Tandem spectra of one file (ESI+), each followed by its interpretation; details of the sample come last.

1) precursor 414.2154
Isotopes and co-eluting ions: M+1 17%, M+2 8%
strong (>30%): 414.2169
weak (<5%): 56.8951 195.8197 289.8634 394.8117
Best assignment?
Composition C21H33KN3O3+; not identified further. This ion alone may not settle the call. Observed at 9.5 min. Collision energy 35.

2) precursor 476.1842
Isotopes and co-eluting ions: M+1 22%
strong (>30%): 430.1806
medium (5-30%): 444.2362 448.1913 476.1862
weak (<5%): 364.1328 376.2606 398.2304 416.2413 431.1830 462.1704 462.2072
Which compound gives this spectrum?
Precursor loses CO to 448.1913, CH2O2 to 430.1806. Observed at 9.5 min. Collision energy 35.

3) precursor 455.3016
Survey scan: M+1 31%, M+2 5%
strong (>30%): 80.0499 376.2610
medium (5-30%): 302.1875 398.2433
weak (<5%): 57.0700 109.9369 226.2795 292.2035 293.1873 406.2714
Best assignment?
Formula candidates: C26H39N4O3+, score 0.86. Top candidate: [M+H]+ of C26H38N4O3. Under C26H39N4O3+: peaks explained: 376.2610 C21H34N3O3+, 302.1875 C17H24N3O2+, 80.0499 C5H6N+, 57.0700 C4H9+. Observed at 9.5 min. Collision energy 35.

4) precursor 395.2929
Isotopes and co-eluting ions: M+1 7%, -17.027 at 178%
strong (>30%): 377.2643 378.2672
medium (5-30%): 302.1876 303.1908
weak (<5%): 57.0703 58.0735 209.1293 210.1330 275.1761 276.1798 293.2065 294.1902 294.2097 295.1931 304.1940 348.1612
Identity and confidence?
Ion formula probably C21H37N4O3+. The selected precursor is its M+2 isotope peak. Observed at 9.5 min. Collision energy 35.

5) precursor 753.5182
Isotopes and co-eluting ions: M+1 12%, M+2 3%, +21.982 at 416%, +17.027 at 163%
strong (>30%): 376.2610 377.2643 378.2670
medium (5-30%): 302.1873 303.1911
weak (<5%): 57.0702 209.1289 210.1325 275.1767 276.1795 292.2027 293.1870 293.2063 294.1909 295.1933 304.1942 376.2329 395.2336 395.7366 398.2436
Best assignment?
Ion formula probably C42H67N6O6+. The selected precursor is its M+2 isotope peak. (p = 0.71). Observed at 9.5 min. Collision energy 35.

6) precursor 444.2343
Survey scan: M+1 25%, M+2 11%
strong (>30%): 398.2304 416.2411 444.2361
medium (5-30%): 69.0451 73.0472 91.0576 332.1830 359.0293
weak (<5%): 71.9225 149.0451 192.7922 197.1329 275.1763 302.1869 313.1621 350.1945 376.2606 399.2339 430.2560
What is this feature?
Precursor loses CO to 416.2411, CH2O2 to 398.2304. Formula candidates: C20H34N3O8+, score 0.87. Top candidate: [M+H]+ of C20H33N3O8. Under C20H34N3O8+: fragments: 416.2411 C19H34N3O7+, 398.2304 C19H32N3O6+, 332.1830 C14H26N3O6+, 69.0451 C3H5N2+. Observed at 9.5 min. Collision energy 35.

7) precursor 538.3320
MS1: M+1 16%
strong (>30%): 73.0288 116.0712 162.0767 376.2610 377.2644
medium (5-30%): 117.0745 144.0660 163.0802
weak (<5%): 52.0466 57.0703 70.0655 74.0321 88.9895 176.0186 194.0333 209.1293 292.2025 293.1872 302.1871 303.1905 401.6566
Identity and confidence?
By mass alone: 162.0767 C6H12NO4+, 144.0660 C6H10NO3+, 116.0712 C5H10NO2+, 73.0288 C3H5O2+. Observed at 9.5 min. Collision energy 35.

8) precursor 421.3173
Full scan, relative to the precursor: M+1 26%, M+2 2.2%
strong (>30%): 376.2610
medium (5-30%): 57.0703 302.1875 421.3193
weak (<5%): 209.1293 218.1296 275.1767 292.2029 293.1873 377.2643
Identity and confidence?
Precursor loses C2H7N to 376.2610. Formula candidates: C23H41N4O3+, score 0.88. Top candidate: [M+H]+ of C23H40N4O3. Under C23H41N4O3+: main product ions: 376.2610 C21H34N3O3+, 209.1293 C11H17N2O2+, 57.0703 C4H9+. Observed at 9.5 min. Collision energy 35.

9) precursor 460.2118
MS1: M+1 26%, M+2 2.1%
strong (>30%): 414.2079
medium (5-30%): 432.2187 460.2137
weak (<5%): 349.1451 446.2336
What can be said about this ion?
Ion formula probably C28H30NO5+. This scan alone may not settle the call. (p = 0.69). Observed at 9.5 min. Collision energy 35.
Peak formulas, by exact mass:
  460.2137 = C28H30NO5+ (precursor)
  432.2187 = C27H30NO4+ (CO lost)
  414.2079 = C27H28NO3+ (CH2O2 lost)

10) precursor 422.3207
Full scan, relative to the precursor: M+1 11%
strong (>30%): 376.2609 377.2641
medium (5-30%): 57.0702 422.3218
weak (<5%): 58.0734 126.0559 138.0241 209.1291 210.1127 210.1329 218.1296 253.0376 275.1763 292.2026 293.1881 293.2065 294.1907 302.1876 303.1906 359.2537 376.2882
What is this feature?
Precursor loses C2H7N to 377.2641. By mass alone: 57.0702 C4H9+. Observed at 9.5 min. Collision energy 35.

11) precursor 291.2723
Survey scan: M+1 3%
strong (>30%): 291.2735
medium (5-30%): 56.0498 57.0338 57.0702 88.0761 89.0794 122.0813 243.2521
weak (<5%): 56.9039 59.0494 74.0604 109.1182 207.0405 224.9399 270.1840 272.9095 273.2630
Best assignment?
Composition C16H36NO3+; not identified further. The selected precursor is its M+1 isotope peak. Observed at 9.5 min. Collision energy 35.

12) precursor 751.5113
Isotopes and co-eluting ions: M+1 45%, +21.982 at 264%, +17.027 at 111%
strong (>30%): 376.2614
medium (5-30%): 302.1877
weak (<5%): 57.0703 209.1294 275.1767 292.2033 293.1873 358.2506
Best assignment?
Ion formula probably C42H67N6O6+. (p = 0.81). Observed at 9.4 min. Collision energy 35.
Peak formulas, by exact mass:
  376.2614 = C21H34N3O3+
  302.1877 = C17H24N3O2+
  293.1873 = C16H25N2O3+

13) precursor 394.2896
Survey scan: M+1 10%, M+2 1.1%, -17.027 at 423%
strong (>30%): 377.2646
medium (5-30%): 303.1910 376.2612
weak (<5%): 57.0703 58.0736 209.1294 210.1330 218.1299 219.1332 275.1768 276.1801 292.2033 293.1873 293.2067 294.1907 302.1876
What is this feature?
Ion formula probably C21H37N4O3+. The selected precursor is its M+1 isotope peak. Observed at 9.4 min. Collision energy 35.

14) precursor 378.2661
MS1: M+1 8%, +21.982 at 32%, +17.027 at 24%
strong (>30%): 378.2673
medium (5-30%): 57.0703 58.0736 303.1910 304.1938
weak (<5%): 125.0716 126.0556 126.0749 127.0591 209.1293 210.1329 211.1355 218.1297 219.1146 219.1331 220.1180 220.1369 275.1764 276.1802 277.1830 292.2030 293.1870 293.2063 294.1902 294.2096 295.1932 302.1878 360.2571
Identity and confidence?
Ion formula probably C21H34N3O3+. The selected precursor is its M+2 isotope peak. Observed at 9.5 min. Collision energy 35.

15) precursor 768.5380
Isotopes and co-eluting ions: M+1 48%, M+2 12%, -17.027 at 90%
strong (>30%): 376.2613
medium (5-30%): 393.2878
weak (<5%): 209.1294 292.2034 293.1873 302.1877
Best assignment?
[2M+NH4]+ of C21H33N3O3; best candidate, uncertain: CC(C)(C)C(=O)Nc1cc(NC(=O)C(C)(C)C)cc(NC(=O)C(C)(C)C)c1. Likely class: Benzene and substituted derivatives. This ion alone may not settle the call. (p = 0.56). Observed at 9.4 min. Collision energy 35.
Peak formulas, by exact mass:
  393.2878 = C21H37N4O3+
  376.2613 = C21H34N3O3+
  302.1877 = C17H24N3O2+

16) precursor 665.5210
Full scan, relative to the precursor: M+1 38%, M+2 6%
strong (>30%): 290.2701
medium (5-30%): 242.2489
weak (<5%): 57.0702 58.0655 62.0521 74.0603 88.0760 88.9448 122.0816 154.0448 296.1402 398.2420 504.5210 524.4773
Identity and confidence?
Formula candidates: C37H69N4O6+, score 0.15. Observed at 9.5 min. Collision energy 35.

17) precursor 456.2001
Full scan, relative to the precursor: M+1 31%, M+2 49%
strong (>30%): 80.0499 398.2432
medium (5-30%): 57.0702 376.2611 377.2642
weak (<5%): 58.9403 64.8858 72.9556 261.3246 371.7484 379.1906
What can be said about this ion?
By mass alone: 80.0499 C5H6N+, 57.0702 C4H9+. Observed at 9.5 min. Collision energy 35.

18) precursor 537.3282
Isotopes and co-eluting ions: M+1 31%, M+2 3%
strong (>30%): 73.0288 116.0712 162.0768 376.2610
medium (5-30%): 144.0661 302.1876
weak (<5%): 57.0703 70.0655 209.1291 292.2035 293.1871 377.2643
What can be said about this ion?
Formula candidates: C27H45N4O7+, score 0.71. Top candidate: [M+H]+ of C27H44N4O7. Under C27H45N4O7+: fragment formulas: 376.2610 C21H34N3O3+, 302.1876 C17H24N3O2+, 162.0768 C6H12NO4+, 144.0661 C6H10NO3+, 116.0712 C5H10NO2+, 73.0288 C3H5O2+. Observed at 9.5 min. Collision energy 35.

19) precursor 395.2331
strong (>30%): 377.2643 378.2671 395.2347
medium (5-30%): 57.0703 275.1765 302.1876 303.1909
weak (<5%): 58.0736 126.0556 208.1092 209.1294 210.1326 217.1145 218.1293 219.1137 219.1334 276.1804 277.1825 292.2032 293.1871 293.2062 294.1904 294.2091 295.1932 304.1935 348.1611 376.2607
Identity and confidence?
Reads as multiply charged ion. This ion alone may not settle the call. (p = 0.90) The spectrum may be mixed. Observed at 9.5 min. Collision energy 35.

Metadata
Organism or sample type: Vibrio cholerae
Mass spectrometer: Thermo Fusion Orbitrap
This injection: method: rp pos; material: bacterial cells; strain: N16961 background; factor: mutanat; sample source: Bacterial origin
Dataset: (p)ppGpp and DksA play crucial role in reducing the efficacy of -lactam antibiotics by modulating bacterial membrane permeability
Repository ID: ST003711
